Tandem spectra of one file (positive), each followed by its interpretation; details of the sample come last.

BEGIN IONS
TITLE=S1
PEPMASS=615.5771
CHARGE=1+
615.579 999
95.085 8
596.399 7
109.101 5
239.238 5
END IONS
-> Likely CCCCCCCCCCCCCCCCCC(=O)NCCNC(=O)CCCCCCCCCCCCCCCCC or a close isomer (C38H76N2O2, [M+Na]+). Class: Fatty Acyls. This ion alone may not settle the call. Eluted at 23.9 min.

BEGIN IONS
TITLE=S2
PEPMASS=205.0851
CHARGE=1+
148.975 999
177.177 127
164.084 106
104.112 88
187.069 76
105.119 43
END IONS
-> Ion formula C12H13O3+; adduct and structure open. A better scan would help confirm this. Some main peaks are unassigned, so the spectrum may be mixed. Eluted at 23.8 min.

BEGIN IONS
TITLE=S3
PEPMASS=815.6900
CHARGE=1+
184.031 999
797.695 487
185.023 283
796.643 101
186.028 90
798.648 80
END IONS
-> Best ion formula, uncertain: C47H94N2O6P+. What was isolated is the M+2 isotope of that ion. Eluted at 23.4 min.

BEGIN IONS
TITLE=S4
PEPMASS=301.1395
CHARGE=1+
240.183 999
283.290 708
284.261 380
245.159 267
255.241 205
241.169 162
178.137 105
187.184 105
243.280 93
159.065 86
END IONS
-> Ion formula C16H22NaO4+; adduct and structure open. This ion alone may not settle the call. Eluted at 22.8 min.

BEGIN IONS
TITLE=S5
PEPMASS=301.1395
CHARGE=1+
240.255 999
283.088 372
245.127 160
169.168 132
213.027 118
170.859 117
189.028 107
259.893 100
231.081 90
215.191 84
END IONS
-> Ion formula C16H22NaO4+; adduct and structure open. This ion alone may not settle the call. Eluted at 23.2 min.

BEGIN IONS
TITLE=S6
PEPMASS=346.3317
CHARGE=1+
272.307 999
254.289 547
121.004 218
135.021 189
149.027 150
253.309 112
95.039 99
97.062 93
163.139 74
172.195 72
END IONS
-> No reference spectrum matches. Formula: undetermined. Eluted at 22.8 min.

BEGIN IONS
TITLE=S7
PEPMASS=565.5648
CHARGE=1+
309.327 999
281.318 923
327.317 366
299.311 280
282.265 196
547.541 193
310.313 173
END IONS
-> Best ion formula, uncertain: C36H73N2O2+. Eluted at 22.8 min.

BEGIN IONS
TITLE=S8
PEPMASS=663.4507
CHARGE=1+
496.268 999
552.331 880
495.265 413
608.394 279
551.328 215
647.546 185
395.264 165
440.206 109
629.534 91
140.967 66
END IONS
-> Tentatively Tris(2,4-di-tert-butylphenyl)phosphate, CC(C)(C)c1ccc(OP(=O)(Oc2ccc(C(C)(C)C)cc2C(C)(C)C)Oc2ccc(C(C)(C)C)cc2C(C)(C)C)c(C(C)(C)C)c1 (C42H63O4P, [M+H]+). Eluted at 23.7 min.

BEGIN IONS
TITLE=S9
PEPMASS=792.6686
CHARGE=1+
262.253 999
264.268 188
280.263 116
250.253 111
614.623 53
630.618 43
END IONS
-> A weak lead: HexCer 42:2;O2, C48H91NO8, [M+H-H2O]+. Eluted at 23.6 min.

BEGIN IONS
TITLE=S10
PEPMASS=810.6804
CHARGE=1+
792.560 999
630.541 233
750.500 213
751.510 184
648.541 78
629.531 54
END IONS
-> Ion formula C48H92NO8+; adduct and structure open. A better scan would help confirm this. Some main peaks are unassigned, so the spectrum may be mixed. Eluted at 23.4 min.

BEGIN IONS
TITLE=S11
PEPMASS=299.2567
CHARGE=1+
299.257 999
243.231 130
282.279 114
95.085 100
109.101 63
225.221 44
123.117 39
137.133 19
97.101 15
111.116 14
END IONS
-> A weak lead: MG 15:0, C18H36O4, [M+H-H2O]+. Eluted at 22.8 min.

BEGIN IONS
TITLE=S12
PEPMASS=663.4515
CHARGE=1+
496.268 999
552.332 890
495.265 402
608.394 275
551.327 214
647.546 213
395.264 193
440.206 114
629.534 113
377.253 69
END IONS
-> Tentatively Tris(2,4-di-tert-butylphenyl)phosphate, CC(C)(C)c1ccc(OP(=O)(Oc2ccc(C(C)(C)C)cc2C(C)(C)C)Oc2ccc(C(C)(C)C)cc2C(C)(C)C)c(C(C)(C)C)c1 (C42H63O4P, [M+H]+). Eluted at 24.0 min.

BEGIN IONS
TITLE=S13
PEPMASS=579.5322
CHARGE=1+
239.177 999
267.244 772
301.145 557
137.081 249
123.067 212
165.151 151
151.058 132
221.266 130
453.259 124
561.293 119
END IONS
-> Ion formula C37H71O4+; adduct and structure open. A better scan would help confirm this. Eluted at 24.3 min.

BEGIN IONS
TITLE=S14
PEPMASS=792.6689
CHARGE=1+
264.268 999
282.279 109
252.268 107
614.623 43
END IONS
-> Likely the lipid HexCer 42:2;O2 (C48H91NO8, [M+H-H2O]+). Eluted at 23.4 min.

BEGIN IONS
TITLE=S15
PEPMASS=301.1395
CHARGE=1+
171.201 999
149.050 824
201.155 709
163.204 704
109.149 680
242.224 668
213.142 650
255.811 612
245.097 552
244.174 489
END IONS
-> Best ion formula, uncertain: C16H22NaO4+. A better scan would help confirm this. Eluted at 23.5 min.

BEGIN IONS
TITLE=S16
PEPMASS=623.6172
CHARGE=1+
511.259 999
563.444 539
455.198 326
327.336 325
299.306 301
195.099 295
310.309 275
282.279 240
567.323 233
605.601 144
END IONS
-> Reads as inorganic or metal-containing ion. A better scan would help confirm this. Eluted at 22.9 min.

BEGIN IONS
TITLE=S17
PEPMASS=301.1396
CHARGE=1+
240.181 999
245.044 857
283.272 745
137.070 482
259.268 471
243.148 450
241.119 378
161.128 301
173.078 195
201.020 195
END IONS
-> Best ion formula, uncertain: C16H22NaO4+. A better scan would help confirm this. Eluted at 24.2 min.

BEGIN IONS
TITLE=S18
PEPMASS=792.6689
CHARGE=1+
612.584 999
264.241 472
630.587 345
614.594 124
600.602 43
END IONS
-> Likely the lipid HexCer 42:2;O2 (C48H91NO8, [M+H-H2O]+). A better scan would help confirm this. Eluted at 23.4 min.

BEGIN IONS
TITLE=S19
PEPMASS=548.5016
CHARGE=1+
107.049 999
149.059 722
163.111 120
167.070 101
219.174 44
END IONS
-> Likely Irganox 1076, CCCCCCCCCCCCCCCCCCOC(=O)CCc1cc(C(C)(C)C)c(O)c(C(C)(C)C)c1 or a close isomer (C35H62O3, [M+NH4]+). Class: Fatty Acyls. Eluted at 23.2 min.
Chance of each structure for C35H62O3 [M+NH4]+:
- 0.81 Irganox 1076, CCCCCCCCCCCCCCCCCCOC(=O)CCc1cc(C(C)(C)C)c(O)c(C(C)(C)C)c1
- 0.19 something else

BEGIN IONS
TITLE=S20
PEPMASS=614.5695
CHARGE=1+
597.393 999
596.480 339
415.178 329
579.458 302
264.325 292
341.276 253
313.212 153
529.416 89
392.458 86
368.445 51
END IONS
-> Best ion formula, uncertain: C37H76NO5+. A better scan would help confirm this. Eluted at 24.3 min.

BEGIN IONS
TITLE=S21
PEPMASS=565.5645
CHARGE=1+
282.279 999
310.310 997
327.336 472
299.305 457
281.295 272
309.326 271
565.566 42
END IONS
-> Likely N-[2-(hexadecanoylamino)ethyl]octadecanamide, CCCCCCCCCCCCCCCCCC(=O)NCCNC(=O)CCCCCCCCCCCCCCC or a close isomer (C36H72N2O2, [M+H]+). Class: Fatty Acyls. Eluted at 22.9 min.
Chance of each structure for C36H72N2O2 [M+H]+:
- 0.73 N-[2-(hexadecanoylamino)ethyl]octadecanamide, CCCCCCCCCCCCCCCCCC(=O)NCCNC(=O)CCCCCCCCCCCCCCC
- 0.27 something else

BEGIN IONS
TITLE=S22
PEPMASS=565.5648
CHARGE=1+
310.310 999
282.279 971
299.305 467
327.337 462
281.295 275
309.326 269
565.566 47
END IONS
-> Likely N-[2-(hexadecanoylamino)ethyl]octadecanamide, CCCCCCCCCCCCCCCCCC(=O)NCCNC(=O)CCCCCCCCCCCCCCC or a close isomer (C36H72N2O2, [M+H]+). Class: Fatty Acyls. Eluted at 22.8 min.
Chance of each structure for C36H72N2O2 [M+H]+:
- 0.73 N-[2-(hexadecanoylamino)ethyl]octadecanamide, CCCCCCCCCCCCCCCCCC(=O)NCCNC(=O)CCCCCCCCCCCCCCC
- 0.27 something else

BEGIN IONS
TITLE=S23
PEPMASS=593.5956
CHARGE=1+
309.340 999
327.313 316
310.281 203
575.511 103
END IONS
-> Best ion formula, uncertain: C38H77N2O2+. A better scan would help confirm this. Eluted at 23.9 min.

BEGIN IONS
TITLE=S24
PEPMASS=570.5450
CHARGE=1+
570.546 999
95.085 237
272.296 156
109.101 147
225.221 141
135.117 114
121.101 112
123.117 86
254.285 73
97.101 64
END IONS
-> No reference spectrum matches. Formula: undetermined. Low-mass fragments fit 135.117 C10H15+, 109.101 C8H13+, 95.085 C7H11+. Eluted at 22.8 min.

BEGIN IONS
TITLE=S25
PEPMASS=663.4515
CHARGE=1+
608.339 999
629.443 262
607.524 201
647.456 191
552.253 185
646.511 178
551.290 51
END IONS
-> Ion formula C42H64O4P+; adduct and structure open. A better scan would help confirm this. Some main peaks are unassigned, so the spectrum may be mixed. Eluted at 24.0 min.

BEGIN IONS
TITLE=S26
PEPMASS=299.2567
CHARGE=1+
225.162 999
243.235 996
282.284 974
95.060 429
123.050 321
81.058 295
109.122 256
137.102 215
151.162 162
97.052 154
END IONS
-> Ion formula C18H35O3+; adduct and structure open. A better scan would help confirm this. Some main peaks are unassigned, so the spectrum may be mixed. Eluted at 22.8 min.

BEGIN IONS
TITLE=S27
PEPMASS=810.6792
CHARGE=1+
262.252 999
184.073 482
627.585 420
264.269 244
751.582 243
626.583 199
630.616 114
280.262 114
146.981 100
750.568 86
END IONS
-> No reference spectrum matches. Formula: undetermined. Neutral losses: C6H12O6 to 630.616. Eluted at 23.6 min.

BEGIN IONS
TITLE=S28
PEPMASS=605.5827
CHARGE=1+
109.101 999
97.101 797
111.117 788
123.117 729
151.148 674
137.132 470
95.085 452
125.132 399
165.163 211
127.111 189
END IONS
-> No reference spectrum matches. Ranked ion formulas (unconfirmed): C40H77O3+ (75% of fragment height). Low-mass fragments fit 111.117 C8H15+, 109.101 C8H13+, 97.101 C7H13+. Eluted at 23.0 min.

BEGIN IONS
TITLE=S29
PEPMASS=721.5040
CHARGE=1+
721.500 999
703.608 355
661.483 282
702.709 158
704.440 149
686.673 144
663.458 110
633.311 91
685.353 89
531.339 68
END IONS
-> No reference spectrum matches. Formula: undetermined. Neutral losses: C2H4O2 to 661.483. Eluted at 23.5 min.

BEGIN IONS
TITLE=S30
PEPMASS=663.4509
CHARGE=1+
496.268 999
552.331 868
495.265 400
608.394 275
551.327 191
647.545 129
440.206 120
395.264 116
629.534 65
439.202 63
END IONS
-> Tentatively Tris(2,4-di-tert-butylphenyl)phosphate, CC(C)(C)c1ccc(OP(=O)(Oc2ccc(C(C)(C)C)cc2C(C)(C)C)Oc2ccc(C(C)(C)C)cc2C(C)(C)C)c(C(C)(C)C)c1 (C42H63O4P, [M+H]+). Eluted at 23.0 min.

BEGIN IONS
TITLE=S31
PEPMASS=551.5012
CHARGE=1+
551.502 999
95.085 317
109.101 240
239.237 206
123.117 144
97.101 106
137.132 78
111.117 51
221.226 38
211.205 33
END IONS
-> Ion formula C35H67O4+; adduct and structure open. Class: Glycerolipids. Eluted at 23.1 min.

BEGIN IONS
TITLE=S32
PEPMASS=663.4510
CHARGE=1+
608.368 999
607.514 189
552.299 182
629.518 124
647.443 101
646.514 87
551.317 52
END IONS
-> Ion formula C42H64O4P+; adduct and structure open. A better scan would help confirm this. Some main peaks are unassigned, so the spectrum may be mixed. Eluted at 22.9 min.

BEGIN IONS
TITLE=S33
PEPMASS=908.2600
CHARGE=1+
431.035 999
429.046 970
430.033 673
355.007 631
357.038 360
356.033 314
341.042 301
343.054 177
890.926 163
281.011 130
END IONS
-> Reads as siloxane background ion. A better scan would help confirm this. Eluted at 24.1 min.

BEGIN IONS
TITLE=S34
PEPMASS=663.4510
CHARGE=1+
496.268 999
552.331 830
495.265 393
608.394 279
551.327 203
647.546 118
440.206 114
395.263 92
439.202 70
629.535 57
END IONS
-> Tentatively Tris(2,4-di-tert-butylphenyl)phosphate, CC(C)(C)c1ccc(OP(=O)(Oc2ccc(C(C)(C)C)cc2C(C)(C)C)Oc2ccc(C(C)(C)C)cc2C(C)(C)C)c(C(C)(C)C)c1 (C42H63O4P, [M+H]+). Eluted at 22.9 min.

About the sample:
MS platform: LTQ Velos ETD
Run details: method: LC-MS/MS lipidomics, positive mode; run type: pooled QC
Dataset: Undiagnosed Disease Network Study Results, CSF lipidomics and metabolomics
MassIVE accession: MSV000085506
